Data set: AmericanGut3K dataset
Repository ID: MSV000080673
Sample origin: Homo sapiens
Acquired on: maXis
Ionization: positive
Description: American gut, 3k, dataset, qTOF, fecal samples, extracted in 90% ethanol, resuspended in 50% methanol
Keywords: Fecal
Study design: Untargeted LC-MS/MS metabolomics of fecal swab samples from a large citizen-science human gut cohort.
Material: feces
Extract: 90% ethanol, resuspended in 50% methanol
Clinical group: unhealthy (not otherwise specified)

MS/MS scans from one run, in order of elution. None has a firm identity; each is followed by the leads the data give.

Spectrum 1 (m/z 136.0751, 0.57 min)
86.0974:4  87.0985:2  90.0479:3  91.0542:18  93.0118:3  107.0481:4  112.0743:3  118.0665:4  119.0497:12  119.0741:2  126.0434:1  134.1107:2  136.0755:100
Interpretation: Composition C8H10NO+; not identified further. This scan alone may not settle the call.
Assigned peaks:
  91.0542: C7H7+ (loss of CH3NO)
  107.0481: C7H7O+ (loss of CH3N)
  119.0497: C8H7O+ (loss of NH3)
  136.0755: C8H10NO+ precursor

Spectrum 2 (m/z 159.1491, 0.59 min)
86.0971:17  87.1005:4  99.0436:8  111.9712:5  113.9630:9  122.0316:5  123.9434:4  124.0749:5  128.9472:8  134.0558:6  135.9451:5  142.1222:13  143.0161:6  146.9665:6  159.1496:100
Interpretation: Ion C8H19N2O+, likely [M+H]+ of C8H18N2O; structure open.

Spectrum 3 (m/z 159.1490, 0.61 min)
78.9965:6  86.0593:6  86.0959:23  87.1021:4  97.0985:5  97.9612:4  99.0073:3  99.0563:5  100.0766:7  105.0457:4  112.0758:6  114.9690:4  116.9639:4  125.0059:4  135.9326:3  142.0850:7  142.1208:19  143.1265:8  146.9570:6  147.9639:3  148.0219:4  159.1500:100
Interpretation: Ion C8H19N2O+, likely [M+H]+ of C8H18N2O; structure open.

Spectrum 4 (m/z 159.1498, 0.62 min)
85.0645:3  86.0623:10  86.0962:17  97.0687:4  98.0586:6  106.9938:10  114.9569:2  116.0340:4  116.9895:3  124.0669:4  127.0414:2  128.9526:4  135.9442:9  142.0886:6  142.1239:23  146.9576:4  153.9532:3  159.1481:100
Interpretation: Ion C8H19N2O+, likely [M+H]+ of C8H18N2O; structure open.

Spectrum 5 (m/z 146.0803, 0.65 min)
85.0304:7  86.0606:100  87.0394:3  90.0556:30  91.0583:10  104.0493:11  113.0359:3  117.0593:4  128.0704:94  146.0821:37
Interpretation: Tentative composition C6H12NO3+.
Assigned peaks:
  86.0606: C4H8NO+ (loss of C2H4O2)
  90.0556: C3H8NO2+ (loss of C3H4O)
  128.0704: C6H10NO2+ (loss of H2O)
  146.0821: C6H12NO3+ precursor

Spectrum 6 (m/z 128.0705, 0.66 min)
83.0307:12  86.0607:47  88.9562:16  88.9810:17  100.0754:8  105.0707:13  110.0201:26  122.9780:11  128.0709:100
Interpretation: Ion C6H10NO2+, likely [M+H]+ of C6H9NO2; structure open.

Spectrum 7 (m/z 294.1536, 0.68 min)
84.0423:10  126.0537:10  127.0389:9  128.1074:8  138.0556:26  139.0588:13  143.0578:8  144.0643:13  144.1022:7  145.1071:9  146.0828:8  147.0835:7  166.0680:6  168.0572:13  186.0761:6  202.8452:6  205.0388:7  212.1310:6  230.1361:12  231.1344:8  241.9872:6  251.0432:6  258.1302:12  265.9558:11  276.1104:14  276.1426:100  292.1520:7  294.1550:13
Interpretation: Composition C12H24NO7+; not identified further. This scan alone may not settle the call.
Assigned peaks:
  126.0537: C6H8NO2+
  127.0389: C6H7O3+
  128.1074: C7H14NO+
  138.0556: C7H8NO2+
  144.0643: C6H10NO3+
  144.1022: C7H14NO2+
  276.1426: C12H22NO6+ (loss of H2O)
  294.1550: C12H24NO7+ precursor

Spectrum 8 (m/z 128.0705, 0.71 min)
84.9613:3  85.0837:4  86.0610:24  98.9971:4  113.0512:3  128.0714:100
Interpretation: Composition C6H10NO2+; not identified further. This scan alone may not settle the call.

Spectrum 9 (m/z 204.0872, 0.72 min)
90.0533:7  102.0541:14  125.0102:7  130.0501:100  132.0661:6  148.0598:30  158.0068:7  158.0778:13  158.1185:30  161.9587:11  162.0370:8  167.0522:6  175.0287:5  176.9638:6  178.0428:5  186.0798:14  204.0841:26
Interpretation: Tentative composition C8H14NO5+. This scan alone may not settle the call.
Possible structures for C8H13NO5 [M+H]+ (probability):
  0.11 2-(propanoylamino)pentanedioic acid, CCC(=O)NC(CCC(=O)O)C(=O)O
  0.89 other
Assigned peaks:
  102.0541: C4H8NO2+
  130.0501: C5H8NO3+ (loss of C3H6O2)
  132.0661: C5H10NO3+ (loss of C3H4O2)
  148.0598: C5H10NO4+ (loss of C3H4O)
  204.0841: C8H14NO5+ precursor

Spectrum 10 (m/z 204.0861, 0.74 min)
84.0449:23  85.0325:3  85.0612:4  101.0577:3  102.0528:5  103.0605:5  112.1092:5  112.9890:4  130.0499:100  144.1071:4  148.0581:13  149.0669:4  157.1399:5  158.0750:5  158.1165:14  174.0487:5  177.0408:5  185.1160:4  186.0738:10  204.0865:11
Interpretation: Ion C8H14NO5+, likely [M+H]+ of C8H13NO5; structure open. This scan alone may not settle the call.
Possible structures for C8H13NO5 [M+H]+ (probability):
  0.11 2-(propanoylamino)pentanedioic acid, CCC(=O)NC(CCC(=O)O)C(=O)O
  0.89 other
Assigned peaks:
  84.0449: C4H6NO+
  130.0499: C5H8NO3+ (loss of C3H6O2)
  204.0865: C8H14NO5+ precursor

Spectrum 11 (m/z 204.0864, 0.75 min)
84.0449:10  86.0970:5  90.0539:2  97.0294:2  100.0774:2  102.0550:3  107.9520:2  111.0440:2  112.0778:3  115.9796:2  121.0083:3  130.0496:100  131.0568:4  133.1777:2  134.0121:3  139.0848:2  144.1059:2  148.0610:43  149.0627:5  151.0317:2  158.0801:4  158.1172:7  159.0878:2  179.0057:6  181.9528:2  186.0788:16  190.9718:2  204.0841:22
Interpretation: Tentatively 2-(propanoylamino)pentanedioic acid, CCC(=O)NC(CCC(=O)O)C(=O)O (C8H13NO5, [M+H]+). Class: Carboxylic acids and derivatives.
Possible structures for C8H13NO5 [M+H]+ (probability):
  0.57 2-(propanoylamino)pentanedioic acid, CCC(=O)NC(CCC(=O)O)C(=O)O
  0.05 2-amino-3-(2-oxobutanoyloxy)butanoic acid, CCC(=O)C(=O)OC(C)C(N)C(=O)O
  0.38 other
Assigned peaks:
  84.0449: C4H6NO+
  86.0970: C5H12N+
  130.0496: C5H8NO3+ (loss of C3H6O2)
  148.0610: C5H10NO4+ (loss of C3H4O)
  204.0841: C8H14NO5+ precursor

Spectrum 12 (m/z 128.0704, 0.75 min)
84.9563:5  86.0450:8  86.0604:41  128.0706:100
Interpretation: Ion C6H10NO2+, likely [M+H]+ of C6H9NO2; structure open.
Assigned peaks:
  86.0604: C4H8NO+ (loss of C2H2O)
  128.0706: C6H10NO2+ precursor

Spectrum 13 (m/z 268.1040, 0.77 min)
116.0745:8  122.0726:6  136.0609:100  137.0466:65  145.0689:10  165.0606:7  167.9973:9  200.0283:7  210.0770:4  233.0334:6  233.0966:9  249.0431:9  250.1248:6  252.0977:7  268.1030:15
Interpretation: [M+H]+ of C10H13N5O4; a weak lead is Adenosine, Nc1ncnc2c1ncn2C1OC(CO)C(O)C1O or something close to it. Class: Purine nucleosides.
Possible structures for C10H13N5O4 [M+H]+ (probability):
  0.29 Adenosine, Nc1ncnc2c1ncn2C1OC(CO)C(O)C1O
  0.06 2-(6-aminopurin-9-yl)-5-methoxyoxolane-3,4-diol, COC1OC(n2cnc3c(N)ncnc32)C(O)C1O
  0.04 2-(hydroxymethyl)-5-(2-imino-1H-purin-9-yl)oxolane-3,4-diol, N=c1nc2c(c[nH]1)ncn2C1OC(CO)C(O)C1O
  0.61 other
Assigned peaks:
  136.0609: C5H6N5+
  137.0466: C7H7NO2+•
  268.1030: C10H14N5O4+ precursor

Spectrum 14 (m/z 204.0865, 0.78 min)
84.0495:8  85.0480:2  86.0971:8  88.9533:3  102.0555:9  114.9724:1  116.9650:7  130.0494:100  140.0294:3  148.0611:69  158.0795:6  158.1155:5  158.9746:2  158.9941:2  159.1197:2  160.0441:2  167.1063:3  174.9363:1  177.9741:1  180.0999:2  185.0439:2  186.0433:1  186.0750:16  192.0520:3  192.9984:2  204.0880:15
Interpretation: Tentatively 2-(propanoylamino)pentanedioic acid, CCC(=O)NC(CCC(=O)O)C(=O)O (C8H13NO5, [M+H]+). Class: Carboxylic acids and derivatives.
Possible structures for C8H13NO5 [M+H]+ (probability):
  0.57 2-(propanoylamino)pentanedioic acid, CCC(=O)NC(CCC(=O)O)C(=O)O
  0.05 2-amino-3-(2-oxobutanoyloxy)butanoic acid, CCC(=O)C(=O)OC(C)C(N)C(=O)O
  0.38 other
Assigned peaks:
  86.0971: C5H12N+
  102.0555: C4H8NO2+
  130.0494: C5H8NO3+ (loss of C3H6O2)
  148.0611: C5H10NO4+ (loss of C3H4O)
  186.0750: C8H12NO4+ (loss of H2O)
  204.0880: C8H14NO5+ precursor

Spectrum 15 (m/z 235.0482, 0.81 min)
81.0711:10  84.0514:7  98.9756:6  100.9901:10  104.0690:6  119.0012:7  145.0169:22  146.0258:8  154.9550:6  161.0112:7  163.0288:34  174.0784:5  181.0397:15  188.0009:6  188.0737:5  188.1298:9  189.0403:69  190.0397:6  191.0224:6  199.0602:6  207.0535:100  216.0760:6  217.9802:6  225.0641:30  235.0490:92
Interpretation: Likely metal adduct ion.

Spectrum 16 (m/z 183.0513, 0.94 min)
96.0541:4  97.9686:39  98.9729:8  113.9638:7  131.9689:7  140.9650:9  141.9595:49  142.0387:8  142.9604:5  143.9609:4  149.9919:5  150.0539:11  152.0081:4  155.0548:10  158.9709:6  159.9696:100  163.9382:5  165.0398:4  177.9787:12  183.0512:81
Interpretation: Ion C6H7N4O3+, likely [M+H]+ of C6H6N4O3; structure open. Much of the strong signal is not assigned to this ion.

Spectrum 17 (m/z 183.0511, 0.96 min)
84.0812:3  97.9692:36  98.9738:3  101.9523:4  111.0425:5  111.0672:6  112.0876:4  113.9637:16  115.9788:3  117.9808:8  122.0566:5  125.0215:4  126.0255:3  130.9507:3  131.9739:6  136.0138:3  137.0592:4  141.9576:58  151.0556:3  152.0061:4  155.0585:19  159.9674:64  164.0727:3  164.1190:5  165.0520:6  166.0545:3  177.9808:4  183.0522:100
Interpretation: Likely inorganic or metal-containing ion.

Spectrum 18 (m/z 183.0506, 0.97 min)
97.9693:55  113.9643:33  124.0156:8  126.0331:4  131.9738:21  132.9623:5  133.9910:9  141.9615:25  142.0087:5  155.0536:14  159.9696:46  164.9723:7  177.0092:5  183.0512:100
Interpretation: Likely inorganic or metal-containing ion.

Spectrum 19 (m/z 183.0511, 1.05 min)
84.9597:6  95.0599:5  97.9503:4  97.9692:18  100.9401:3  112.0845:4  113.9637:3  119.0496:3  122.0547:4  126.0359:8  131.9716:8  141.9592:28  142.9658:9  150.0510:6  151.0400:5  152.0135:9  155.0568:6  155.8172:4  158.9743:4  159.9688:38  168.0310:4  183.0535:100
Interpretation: Losses from the precursor: CO to 155.0568. Low-mass fragments fit 95.0599 C5H7N2+. Formula: undetermined. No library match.
